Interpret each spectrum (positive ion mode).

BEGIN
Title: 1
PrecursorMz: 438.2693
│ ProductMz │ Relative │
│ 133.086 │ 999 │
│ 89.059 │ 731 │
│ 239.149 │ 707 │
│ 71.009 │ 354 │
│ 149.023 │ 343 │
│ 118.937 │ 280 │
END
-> Ion formula probably C20H40NO9+. This spectrum alone may not be enough to confirm it. The spectrum may be mixed. Elutes at 17.3 min. CE 30.
Annotated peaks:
  239.149 = C10H23O6+
  149.023 = C8H5O3+
  133.086 = C6H13O3+
  89.059 = C4H9O2+

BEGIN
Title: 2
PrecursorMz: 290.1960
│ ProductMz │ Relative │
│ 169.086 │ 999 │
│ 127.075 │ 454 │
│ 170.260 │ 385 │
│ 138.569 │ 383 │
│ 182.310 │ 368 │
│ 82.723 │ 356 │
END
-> Ion formula probably C14H28NO5+. A better scan would help confirm this. Some main peaks are unassigned, so the spectrum may be mixed. The spectrum may be mixed. Elutes at 17.3 min. CE 30.

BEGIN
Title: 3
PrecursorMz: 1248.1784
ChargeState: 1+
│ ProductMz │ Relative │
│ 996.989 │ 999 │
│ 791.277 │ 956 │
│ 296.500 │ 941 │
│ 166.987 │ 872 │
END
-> The ion is C78H155N2O8+. A better scan would help confirm this. Some main peaks are unassigned, so the spectrum may be mixed. Elutes at 17.3 min. CE 30.

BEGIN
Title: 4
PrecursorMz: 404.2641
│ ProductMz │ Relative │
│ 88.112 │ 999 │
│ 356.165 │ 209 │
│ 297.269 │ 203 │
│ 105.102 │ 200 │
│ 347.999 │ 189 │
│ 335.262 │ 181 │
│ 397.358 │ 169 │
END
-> Ion formula probably C20H38NO7+. A better scan would help confirm this. Elutes at 17.3 min. CE 30.

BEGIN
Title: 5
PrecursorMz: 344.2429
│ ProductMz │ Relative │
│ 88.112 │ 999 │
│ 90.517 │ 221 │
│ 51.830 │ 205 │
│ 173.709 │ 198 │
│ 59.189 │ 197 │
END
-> Ion formula probably C18H34NO5+. A better scan would help confirm this. The spectrum may be mixed. Elutes at 17.3 min. CE 30.
Annotated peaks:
  88.112 = C5H14N+

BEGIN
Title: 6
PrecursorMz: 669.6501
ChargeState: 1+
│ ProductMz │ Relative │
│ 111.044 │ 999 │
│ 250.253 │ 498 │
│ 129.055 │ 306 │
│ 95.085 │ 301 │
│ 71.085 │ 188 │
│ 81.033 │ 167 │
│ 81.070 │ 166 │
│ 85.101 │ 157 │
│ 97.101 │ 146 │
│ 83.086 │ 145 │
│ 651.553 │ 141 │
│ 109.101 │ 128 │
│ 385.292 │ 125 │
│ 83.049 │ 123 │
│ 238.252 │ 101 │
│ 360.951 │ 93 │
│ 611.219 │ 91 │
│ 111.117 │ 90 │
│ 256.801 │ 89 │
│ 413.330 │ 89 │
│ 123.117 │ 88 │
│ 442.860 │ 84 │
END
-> A weak lead: Cer 41:1;O3, C41H81NO4, [M+NH4]+. A better scan would help confirm this. Elutes at 17.3 min. CE 30.
Annotated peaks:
  250.253 = C17H32N+
  238.252 = C16H32N+
  129.055 = C6H9O3+
  123.117 = C9H15+
  111.117 = C8H15+
  111.044 = C6H7O2+
  109.101 = C8H13+
  97.101 = C7H13+
  95.085 = C7H11+
  85.101 = C6H13+
  83.086 = C6H11+
  83.049 = C5H7O+
  81.070 = C6H9+
  81.033 = C5H5O+
  71.085 = C5H11+

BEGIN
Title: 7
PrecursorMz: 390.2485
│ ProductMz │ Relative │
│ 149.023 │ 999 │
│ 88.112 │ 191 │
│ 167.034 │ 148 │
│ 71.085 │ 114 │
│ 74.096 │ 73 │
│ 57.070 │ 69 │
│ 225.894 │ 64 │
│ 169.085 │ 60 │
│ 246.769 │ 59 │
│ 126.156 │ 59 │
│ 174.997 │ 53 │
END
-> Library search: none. No confident formula. Low-mass fragments fit 88.112 C5H14N+, 74.096 C4H12N+, 71.085 C5H11+, 57.070 C4H9+. Elutes at 17.3 min. CE 30.

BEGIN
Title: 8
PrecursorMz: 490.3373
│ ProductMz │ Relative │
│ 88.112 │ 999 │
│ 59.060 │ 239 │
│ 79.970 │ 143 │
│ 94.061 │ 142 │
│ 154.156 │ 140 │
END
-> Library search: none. No confident formula. Low-mass fragments fit 88.112 C5H14N+, 59.060 C2H7N2+. The spectrum may be mixed. Elutes at 17.3 min. CE 30.

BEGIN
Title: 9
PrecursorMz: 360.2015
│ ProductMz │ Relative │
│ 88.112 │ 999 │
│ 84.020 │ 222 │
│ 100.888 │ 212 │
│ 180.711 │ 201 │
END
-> Ion formula probably C17H30NO7+. This ion alone may not settle the call. The spectrum may be mixed. Elutes at 17.3 min. CE 30.
Annotated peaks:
  88.112 = C5H14N+

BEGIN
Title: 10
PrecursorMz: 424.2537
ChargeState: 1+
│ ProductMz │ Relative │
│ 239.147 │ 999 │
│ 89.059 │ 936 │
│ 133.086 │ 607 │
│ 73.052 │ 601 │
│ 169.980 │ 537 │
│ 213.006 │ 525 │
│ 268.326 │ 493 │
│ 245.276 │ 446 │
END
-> Ion formula probably C19H38NO9+. This ion alone may not settle the call. The spectrum may be mixed. Elutes at 17.3 min. CE 30.

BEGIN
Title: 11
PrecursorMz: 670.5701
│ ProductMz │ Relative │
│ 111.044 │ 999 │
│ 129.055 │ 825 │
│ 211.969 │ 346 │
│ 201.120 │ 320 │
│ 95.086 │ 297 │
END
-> Ion C40H77O7+, likely [M+H]+ of C40H76O7; structure open. The selected precursor is its M+1 isotope peak. Elutes at 17.3 min. CE 30.

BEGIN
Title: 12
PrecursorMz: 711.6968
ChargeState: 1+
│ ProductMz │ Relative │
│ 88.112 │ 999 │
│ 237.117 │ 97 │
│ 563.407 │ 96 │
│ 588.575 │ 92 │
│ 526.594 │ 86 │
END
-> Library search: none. Tentative formulas, best first: C44H91N2O4+ (45% of fragment height). Low-mass fragments fit 88.112 C5H14N+. Elutes at 17.3 min. CE 30.

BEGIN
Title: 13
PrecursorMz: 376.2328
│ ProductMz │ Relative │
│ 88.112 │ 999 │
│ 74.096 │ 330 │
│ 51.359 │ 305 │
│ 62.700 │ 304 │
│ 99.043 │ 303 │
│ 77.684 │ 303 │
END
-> Ion formula probably C18H34NO7+. Elutes at 17.3 min. CE 30.
Annotated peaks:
  99.043 = C5H7O2+
  88.112 = C5H14N+
  74.096 = C4H12N+

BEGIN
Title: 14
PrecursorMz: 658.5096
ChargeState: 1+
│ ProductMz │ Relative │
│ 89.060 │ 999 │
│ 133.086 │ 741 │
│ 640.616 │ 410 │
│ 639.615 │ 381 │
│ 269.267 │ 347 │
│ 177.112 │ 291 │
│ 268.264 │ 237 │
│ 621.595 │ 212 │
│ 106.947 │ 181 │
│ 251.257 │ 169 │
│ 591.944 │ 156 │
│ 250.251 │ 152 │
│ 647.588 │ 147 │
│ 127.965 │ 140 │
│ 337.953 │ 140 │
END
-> Ion formula probably C33H72NO11+. A better scan would help confirm this. Elutes at 17.3 min. CE 30.

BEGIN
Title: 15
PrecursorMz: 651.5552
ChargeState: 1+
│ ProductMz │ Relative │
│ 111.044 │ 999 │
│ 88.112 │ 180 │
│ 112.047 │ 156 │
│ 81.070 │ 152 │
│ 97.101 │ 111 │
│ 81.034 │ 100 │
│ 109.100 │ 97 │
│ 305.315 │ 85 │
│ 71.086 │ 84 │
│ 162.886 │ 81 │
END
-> The ion is C40H75O6+. A better scan would help confirm this. Elutes at 17.3 min. CE 30.
Annotated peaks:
  111.044 = C6H7O2+
  109.100 = C8H13+
  97.101 = C7H13+
  81.070 = C6H9+
  81.034 = C5H5O+
  71.086 = C5H11+

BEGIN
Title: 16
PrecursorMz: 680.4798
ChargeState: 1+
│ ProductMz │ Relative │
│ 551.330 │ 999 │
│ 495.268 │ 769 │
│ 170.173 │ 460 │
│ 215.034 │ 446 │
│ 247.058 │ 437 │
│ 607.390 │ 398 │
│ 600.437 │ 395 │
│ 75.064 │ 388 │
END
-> Ion formula probably C42H67NO4P+. A better scan would help confirm this. Elutes at 17.3 min. CE 30.

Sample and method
Species: Caenorhabditis elegans
MS platform: Thermo Orbitrap ID-X Tribrid
Time: day 1 adult
Method: positive mode lipidomics, C18
Material: whole worms (day 1 adults)
Genotype: osm-8(dr170) mutant
Medium: NGM plates with OP50, 51 mM NaCl
Sample: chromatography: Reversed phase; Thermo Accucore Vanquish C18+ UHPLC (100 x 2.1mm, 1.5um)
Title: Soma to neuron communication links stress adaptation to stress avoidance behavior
